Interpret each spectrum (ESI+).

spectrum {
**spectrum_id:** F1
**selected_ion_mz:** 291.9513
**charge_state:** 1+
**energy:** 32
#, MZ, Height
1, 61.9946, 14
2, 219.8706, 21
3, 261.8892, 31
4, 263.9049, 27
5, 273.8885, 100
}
Likely inorganic or metal-containing ion. Observed at 13 s.

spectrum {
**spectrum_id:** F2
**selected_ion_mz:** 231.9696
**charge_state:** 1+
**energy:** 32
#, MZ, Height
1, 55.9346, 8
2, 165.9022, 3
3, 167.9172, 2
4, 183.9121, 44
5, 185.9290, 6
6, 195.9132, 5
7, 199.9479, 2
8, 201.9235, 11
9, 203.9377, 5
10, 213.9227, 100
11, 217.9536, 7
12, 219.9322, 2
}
Likely inorganic or metal-containing ion. The spectrum may be mixed. Observed at 13 s.

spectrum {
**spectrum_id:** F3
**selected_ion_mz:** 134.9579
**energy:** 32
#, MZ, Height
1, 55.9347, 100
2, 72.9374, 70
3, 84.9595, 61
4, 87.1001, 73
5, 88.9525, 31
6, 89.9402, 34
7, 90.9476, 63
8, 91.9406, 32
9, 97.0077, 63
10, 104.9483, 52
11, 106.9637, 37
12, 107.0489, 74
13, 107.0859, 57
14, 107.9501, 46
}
Likely inorganic or metal-containing ion. The spectrum may be mixed. Observed at 13 s.

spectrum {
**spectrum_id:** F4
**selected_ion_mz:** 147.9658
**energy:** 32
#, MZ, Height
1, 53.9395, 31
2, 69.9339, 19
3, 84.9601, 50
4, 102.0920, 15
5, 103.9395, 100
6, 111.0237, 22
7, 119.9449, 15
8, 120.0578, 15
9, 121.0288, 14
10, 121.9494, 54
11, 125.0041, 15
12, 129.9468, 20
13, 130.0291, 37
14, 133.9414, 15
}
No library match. No confident formula. The spectrum may be mixed. Observed at 13 s.

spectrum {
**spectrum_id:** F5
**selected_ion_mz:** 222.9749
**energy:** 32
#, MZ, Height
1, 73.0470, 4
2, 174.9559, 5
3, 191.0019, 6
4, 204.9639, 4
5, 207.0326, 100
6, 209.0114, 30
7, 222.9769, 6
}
Likely siloxane background ion. The spectrum may be mixed. Observed at 15 s.

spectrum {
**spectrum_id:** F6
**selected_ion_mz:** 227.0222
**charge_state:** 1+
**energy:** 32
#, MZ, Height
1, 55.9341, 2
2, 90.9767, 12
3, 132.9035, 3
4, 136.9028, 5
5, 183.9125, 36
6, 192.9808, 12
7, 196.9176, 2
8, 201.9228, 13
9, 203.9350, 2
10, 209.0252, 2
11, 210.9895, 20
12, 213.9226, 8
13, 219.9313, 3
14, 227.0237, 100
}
Likely inorganic or metal-containing ion. The spectrum may be mixed. Observed at 16 s.

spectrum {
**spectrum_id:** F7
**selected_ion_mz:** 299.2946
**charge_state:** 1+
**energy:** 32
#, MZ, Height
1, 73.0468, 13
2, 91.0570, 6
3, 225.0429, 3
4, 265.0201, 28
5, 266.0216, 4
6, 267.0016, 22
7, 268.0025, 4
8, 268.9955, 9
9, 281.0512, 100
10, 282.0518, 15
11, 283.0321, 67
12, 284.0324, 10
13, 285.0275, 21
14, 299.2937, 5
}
Likely siloxane background ion. The spectrum may be mixed. Observed at 18 s.

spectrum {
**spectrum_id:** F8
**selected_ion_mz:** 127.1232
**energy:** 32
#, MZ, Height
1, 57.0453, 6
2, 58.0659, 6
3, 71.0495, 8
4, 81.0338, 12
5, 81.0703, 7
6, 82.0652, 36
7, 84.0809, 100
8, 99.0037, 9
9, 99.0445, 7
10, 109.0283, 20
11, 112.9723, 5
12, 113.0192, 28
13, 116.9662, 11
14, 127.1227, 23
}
Composition C7H15N2+; not identified further. This scan alone may not settle the call. The spectrum may be mixed. Observed at 18 s.
Peak formulas, by exact mass: 57.0453 C2H5N2+ (C5H10 lost) | 58.0659 C3H8N+ (C4H7N lost) | 81.0703 C6H9+ (CH6N2 lost) | 82.0652 C5H8N+ (C2H7N lost) | 84.0809 C5H10N+ (C2H5N lost) | 127.1227 precursor

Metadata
Organism or sample type: Homo sapiens
Mass spectrometer: Thermo Q Exactive HF-X Orbitrap
Preparation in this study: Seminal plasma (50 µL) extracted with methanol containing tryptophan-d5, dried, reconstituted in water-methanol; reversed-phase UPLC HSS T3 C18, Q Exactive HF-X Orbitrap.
Run details: clinical group: low semen quality; material: seminal plasma; birth outcome: Not-live birth; chromatography: Reversed phase; Acquity UPLC HSS T3 C18 (100 x 2.1mm, 1.8um)
Study: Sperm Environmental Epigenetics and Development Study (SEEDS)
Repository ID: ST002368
